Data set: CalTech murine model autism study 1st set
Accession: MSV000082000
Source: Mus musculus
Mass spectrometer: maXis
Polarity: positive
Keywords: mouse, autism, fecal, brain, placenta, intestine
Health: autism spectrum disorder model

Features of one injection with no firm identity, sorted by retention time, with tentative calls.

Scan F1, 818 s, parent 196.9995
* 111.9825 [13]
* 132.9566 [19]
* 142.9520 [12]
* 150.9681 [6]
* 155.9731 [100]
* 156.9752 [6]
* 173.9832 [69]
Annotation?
Reads as inorganic or metal-containing ion.

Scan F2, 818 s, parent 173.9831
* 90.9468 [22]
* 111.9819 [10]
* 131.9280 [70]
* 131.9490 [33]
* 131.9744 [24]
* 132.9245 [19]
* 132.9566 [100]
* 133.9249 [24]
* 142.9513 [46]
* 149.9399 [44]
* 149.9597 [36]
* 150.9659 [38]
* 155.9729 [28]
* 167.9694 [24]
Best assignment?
Reads as inorganic or metal-containing ion.

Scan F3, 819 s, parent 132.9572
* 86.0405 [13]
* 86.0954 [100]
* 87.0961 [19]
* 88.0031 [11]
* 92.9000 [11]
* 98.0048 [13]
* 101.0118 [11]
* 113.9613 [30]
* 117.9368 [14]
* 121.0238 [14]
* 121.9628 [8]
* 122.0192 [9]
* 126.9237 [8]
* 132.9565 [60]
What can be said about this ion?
Probably not a sample metabolite as such: iron adduct ion, FeC2H5O3+. This scan alone may not settle the call.

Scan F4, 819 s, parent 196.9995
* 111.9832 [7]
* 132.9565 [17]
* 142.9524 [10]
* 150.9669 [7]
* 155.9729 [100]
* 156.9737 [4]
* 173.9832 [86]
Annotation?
Reads as inorganic or metal-containing ion.

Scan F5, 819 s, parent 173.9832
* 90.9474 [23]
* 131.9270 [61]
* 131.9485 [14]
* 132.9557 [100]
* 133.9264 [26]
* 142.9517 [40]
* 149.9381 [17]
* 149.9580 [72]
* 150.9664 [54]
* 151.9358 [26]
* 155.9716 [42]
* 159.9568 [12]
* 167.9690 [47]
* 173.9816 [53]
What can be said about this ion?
Reads as inorganic or metal-containing ion.

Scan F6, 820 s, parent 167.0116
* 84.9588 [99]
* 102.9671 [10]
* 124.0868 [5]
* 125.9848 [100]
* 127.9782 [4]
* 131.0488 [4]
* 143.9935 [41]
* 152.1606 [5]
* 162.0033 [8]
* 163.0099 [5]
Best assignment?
Probably not a sample metabolite as such: calcium adduct ion, CaC5H7N2O2+. This scan alone may not settle the call.

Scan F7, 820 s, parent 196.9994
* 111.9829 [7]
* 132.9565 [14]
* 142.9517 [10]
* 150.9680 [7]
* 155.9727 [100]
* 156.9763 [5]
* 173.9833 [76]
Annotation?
Reads as inorganic or metal-containing ion.

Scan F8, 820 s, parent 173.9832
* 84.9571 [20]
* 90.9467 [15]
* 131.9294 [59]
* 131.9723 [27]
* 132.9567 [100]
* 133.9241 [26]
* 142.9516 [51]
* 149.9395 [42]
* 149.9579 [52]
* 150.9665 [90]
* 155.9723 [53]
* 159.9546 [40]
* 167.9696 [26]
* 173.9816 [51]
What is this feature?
Reads as inorganic or metal-containing ion.

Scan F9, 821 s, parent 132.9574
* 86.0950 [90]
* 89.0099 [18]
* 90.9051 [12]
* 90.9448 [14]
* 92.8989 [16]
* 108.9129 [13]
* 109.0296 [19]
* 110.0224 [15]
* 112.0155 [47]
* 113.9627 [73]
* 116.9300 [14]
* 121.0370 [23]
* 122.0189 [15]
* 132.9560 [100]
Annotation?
Probably not a sample metabolite as such: iron adduct ion, FeC2H5O3+. This scan alone may not settle the call.

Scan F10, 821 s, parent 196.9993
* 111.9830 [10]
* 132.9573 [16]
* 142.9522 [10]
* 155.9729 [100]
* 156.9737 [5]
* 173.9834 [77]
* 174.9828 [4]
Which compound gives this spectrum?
Reads as inorganic or metal-containing ion.

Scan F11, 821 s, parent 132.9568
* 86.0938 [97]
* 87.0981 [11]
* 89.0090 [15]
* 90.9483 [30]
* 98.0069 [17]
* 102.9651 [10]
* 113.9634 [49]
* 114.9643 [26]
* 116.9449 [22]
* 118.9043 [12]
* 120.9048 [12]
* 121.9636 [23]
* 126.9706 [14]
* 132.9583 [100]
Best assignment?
Probably not a sample metabolite as such: iron adduct ion, FeC2H5O3+.

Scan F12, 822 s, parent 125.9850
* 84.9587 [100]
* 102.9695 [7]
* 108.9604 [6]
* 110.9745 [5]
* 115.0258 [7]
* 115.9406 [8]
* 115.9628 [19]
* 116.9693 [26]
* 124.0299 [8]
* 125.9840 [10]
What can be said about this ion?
Reads as inorganic or metal-containing ion.

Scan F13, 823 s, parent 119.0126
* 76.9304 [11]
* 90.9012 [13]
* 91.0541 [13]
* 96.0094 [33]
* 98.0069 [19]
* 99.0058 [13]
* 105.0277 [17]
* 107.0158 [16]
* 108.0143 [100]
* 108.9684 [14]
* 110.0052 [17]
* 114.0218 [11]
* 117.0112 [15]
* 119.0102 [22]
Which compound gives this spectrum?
Precursor loses HF to 99.0058.

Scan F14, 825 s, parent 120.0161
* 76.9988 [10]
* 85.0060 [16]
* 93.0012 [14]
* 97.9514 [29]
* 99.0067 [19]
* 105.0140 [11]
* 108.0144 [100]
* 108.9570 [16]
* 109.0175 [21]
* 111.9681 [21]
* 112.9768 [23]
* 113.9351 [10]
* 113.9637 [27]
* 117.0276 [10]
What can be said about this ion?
No annotation.

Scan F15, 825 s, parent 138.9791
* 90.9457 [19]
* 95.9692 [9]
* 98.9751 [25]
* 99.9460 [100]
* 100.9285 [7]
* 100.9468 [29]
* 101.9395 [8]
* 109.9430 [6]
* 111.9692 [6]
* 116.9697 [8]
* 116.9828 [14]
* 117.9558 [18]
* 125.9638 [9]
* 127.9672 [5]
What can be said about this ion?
Reads as inorganic or metal-containing ion.

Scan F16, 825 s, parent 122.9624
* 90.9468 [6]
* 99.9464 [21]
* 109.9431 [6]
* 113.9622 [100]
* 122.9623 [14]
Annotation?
Reads as inorganic or metal-containing ion.

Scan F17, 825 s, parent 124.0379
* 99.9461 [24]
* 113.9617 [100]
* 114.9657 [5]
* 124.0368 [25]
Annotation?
Reads as inorganic or metal-containing ion.

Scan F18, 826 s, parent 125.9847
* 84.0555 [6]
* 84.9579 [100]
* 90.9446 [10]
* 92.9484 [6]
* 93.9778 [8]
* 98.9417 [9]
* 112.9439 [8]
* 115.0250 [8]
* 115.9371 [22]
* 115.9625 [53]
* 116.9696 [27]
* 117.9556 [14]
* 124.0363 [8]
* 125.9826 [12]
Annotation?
Reads as inorganic or metal-containing ion. This scan alone may not settle the call.

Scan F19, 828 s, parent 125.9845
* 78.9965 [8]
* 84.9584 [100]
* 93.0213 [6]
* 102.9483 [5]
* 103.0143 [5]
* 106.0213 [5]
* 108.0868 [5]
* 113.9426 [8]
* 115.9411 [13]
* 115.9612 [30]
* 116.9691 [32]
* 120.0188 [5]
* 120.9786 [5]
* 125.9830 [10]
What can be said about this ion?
Reads as inorganic or metal-containing ion.

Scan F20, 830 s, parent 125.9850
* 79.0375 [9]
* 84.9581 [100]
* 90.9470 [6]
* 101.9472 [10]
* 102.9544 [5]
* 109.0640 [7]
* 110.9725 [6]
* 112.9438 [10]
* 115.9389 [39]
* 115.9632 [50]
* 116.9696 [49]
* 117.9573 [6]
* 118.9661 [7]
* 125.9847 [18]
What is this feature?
Reads as inorganic or metal-containing ion.

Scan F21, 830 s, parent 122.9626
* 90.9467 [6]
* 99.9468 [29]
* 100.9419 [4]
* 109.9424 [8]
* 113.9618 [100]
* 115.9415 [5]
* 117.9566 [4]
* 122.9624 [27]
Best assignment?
Reads as inorganic or metal-containing ion.

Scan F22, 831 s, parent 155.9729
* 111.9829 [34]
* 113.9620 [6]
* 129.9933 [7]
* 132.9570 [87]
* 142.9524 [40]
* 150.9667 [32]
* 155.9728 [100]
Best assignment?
Reads as inorganic or metal-containing ion.

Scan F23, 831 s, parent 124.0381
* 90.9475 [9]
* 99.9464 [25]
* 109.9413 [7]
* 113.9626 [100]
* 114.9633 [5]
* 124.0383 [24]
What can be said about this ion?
Reads as inorganic or metal-containing ion.

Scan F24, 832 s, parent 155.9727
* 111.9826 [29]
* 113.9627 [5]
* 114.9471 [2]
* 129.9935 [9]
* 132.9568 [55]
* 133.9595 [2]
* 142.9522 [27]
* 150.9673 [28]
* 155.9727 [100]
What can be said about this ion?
Reads as inorganic or metal-containing ion.

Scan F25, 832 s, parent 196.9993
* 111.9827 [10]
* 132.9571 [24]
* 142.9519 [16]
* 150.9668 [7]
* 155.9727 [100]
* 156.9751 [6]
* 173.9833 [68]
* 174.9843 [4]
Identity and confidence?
Reads as inorganic or metal-containing ion.

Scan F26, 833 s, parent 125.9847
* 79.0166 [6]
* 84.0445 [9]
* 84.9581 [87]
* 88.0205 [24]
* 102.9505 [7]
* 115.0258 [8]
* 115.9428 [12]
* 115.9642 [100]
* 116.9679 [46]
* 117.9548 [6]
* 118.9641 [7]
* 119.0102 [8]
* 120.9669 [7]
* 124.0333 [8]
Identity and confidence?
Reads as inorganic or metal-containing ion.

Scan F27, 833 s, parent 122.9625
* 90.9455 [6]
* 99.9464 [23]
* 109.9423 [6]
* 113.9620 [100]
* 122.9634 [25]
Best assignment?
Reads as inorganic or metal-containing ion.

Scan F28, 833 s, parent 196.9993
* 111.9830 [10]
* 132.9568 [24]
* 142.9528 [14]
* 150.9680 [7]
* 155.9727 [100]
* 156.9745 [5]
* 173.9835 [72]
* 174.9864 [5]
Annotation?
Reads as inorganic or metal-containing ion.

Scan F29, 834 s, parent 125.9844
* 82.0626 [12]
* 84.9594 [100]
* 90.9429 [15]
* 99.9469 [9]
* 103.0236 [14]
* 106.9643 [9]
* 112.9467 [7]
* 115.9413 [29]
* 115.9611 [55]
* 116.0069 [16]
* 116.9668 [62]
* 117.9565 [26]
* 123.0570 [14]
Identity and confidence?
Reads as inorganic or metal-containing ion.
